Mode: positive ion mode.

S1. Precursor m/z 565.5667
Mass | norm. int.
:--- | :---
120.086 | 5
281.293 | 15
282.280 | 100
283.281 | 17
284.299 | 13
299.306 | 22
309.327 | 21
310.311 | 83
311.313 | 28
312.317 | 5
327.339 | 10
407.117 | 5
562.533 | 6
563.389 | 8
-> Likely N-[2-(hexadecanoylamino)ethyl]octadecanamide, CCCCCCCCCCCCCCCCCC(=O)NCCNC(=O)CCCCCCCCCCCCCCC or a close isomer (C36H72N2O2, [M+H]+). Class: Fatty Acyls. This scan alone may not settle the call. Retention 634 s.
Possible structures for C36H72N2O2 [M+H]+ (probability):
N-[2-(hexadecanoylamino)ethyl]octadecanamide, CCCCCCCCCCCCCCCCCC(=O)NCCNC(=O)CCCCCCCCCCCCCCC: 74%
none of these: 26%
Assigned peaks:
327.339 = C20H43N2O+
310.311 = C20H40NO+
309.327 = C20H41N2+
299.306 = C18H39N2O+
282.280 = C18H36NO+

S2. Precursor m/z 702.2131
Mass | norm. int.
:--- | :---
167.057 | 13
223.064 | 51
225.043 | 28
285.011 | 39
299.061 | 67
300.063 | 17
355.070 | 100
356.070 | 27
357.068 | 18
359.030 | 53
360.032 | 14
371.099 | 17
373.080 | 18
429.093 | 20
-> Likely siloxane background ion. Retention 637 s.

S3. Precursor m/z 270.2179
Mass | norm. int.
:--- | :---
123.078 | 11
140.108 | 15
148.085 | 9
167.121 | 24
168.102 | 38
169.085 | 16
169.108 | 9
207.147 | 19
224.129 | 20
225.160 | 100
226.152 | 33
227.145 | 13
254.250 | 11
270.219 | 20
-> Best ion formula, uncertain: C14H28N3O2+. This scan alone may not settle the call. Retention 637 s.

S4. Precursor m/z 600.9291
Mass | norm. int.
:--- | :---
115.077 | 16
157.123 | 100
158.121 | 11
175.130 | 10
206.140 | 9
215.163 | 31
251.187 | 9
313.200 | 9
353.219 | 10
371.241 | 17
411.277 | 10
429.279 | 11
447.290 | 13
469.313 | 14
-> Small ions: 157.123 C9H17O2+. Retention 642 s.

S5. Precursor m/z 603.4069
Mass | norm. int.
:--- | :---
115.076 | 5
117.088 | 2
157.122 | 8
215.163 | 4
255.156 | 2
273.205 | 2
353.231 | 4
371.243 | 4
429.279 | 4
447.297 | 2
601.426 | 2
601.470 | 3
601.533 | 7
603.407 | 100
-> Best ion formula, uncertain: C30H60NaO10+. This scan alone may not settle the call. Retention 645 s.

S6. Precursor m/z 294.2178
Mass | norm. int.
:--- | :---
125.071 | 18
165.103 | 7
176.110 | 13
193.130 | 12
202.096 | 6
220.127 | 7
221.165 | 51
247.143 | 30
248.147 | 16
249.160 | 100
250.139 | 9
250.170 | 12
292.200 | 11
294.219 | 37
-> Likely formula C16H27N3O2 ([M+H]+, ion C16H28N3O2+). This scan alone may not settle the call. Retention 647 s.
Assigned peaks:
294.219 = precursor
249.160 = C14H21N2O2+
221.165 = C13H21N2O+
165.103 = C9H13N2O+
125.071 = C6H9N2O+

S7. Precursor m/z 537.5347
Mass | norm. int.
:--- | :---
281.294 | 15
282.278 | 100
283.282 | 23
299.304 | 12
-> Tentatively N-[2-(hexadecanoylamino)ethyl]hexadecanamide, CCCCCCCCCCCCCCCC(=O)NCCNC(=O)CCCCCCCCCCCCCCC or a related isomer (C34H68N2O2, [M+H]+). This scan alone may not settle the call. Retention 651 s.
Possible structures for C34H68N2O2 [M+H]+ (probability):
N-[2-(hexadecanoylamino)ethyl]hexadecanamide, CCCCCCCCCCCCCCCC(=O)NCCNC(=O)CCCCCCCCCCCCCCC: 62%
none of these: 38%
Assigned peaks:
299.304 = C18H39N2O+
282.278 = C18H36NO+

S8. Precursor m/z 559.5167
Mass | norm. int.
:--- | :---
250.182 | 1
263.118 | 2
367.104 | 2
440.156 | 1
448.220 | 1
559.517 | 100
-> Composition C34H68N2NaO2+; not identified further. Another ion of the same compound would help confirm this. Retention 660 s.

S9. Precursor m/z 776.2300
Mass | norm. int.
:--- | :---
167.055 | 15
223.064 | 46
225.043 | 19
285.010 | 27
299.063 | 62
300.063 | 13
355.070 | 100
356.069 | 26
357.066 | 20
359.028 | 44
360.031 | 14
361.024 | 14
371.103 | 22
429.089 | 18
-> Likely siloxane background ion. Retention 666 s.

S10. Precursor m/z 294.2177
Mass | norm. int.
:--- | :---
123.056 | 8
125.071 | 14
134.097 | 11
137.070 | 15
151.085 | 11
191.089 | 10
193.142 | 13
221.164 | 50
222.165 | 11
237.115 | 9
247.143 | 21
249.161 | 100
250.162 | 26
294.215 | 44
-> Precursor loses C2H7N to 249.161. Small ions: 134.097 C9H12N+, 123.056 C6H7N2O+. Retention 678 s.

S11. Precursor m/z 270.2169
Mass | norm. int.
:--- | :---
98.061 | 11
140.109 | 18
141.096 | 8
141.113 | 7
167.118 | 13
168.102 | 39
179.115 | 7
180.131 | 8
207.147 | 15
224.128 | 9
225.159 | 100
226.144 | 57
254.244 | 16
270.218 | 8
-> Likely formula C14H27N3O2 ([M+H]+, ion C14H28N3O2+). This scan alone may not settle the call. Retention 687 s.
Assigned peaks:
270.218 = precursor
225.159 = C12H21N2O2+
168.102 = C9H14NO2+
167.118 = C9H15N2O+
98.061 = C5H8NO+

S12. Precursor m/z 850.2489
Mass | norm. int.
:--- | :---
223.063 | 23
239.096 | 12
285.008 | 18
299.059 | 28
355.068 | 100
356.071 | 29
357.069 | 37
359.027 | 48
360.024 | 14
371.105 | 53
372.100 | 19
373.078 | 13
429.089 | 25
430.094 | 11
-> Likely siloxane background ion. This scan alone may not settle the call. Retention 700 s.

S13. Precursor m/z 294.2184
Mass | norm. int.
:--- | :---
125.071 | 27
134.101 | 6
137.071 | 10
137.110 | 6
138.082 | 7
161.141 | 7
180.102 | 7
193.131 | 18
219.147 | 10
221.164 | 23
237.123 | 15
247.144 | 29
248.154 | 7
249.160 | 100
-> Best ion formula, uncertain: C16H28N3O2+. Retention 711 s.
Assigned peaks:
249.160 = C14H21N2O2+
221.164 = C13H21N2O+
180.102 = C10H14NO2+
137.071 = C7H9N2O+
125.071 = C6H9N2O+

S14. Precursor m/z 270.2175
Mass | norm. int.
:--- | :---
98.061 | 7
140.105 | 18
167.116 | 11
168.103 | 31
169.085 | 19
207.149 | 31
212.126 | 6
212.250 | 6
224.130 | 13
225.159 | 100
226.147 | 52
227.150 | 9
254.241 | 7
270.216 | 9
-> Composition C14H28N3O2+; not identified further. This scan alone may not settle the call. Retention 718 s.

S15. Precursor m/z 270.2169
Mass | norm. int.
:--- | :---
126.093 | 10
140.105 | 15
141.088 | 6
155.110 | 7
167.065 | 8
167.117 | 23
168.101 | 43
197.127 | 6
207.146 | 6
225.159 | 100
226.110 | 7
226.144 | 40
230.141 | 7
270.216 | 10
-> Likely formula C14H27N3O2 ([M+H]+, ion C14H28N3O2+). This scan alone may not settle the call. Retention 752 s.
Assigned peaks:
270.216 = precursor
225.159 = C12H21N2O2+
168.101 = C9H14NO2+
167.117 = C9H15N2O+

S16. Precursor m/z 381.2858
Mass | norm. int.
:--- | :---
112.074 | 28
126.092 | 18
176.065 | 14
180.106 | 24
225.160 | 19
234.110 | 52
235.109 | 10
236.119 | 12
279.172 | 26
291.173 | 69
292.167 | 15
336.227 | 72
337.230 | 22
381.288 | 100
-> Precursor loses C2H7N to 336.227. Small ions: 126.092 C7H12NO+. Retention 761 s.

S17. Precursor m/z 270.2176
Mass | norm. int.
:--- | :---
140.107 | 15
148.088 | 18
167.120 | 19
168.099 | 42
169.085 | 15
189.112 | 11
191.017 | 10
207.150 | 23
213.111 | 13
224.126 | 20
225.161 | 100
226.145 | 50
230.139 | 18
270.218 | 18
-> Best ion formula, uncertain: C14H28N3O2+. This scan alone may not settle the call. Retention 783 s.

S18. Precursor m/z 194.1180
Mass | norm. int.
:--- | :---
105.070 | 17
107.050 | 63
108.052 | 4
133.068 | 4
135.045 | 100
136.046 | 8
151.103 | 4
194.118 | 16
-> Composition C11H16NO2+; not identified further. This scan alone may not settle the call. Retention 784 s.
Possible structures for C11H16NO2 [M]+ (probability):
(4-carboxyphenyl)methyl-trimethylazanium, C[N+](C)(C)Cc1ccc(C(=O)O)cc1: 24%
none of these: 76%
Assigned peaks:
135.045 = C8H7O2+
105.070 = C8H9+

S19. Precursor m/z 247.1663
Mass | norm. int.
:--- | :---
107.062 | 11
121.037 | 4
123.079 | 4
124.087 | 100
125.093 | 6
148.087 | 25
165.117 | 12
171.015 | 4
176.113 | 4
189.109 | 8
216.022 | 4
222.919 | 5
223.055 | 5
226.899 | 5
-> Composition C12H19N6+; not identified further. This scan alone may not settle the call. Retention 787 s.
Assigned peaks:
148.087 = C8H10N3+
124.087 = C6H10N3+

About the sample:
MS platform: maXis
Study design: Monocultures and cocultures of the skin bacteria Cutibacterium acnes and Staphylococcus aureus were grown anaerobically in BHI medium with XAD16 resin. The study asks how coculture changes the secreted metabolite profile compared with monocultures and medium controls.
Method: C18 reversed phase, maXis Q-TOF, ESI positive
Medium: BHI with XAD16
Run type: medium control
Extract: methanol-water (4:1)
Title: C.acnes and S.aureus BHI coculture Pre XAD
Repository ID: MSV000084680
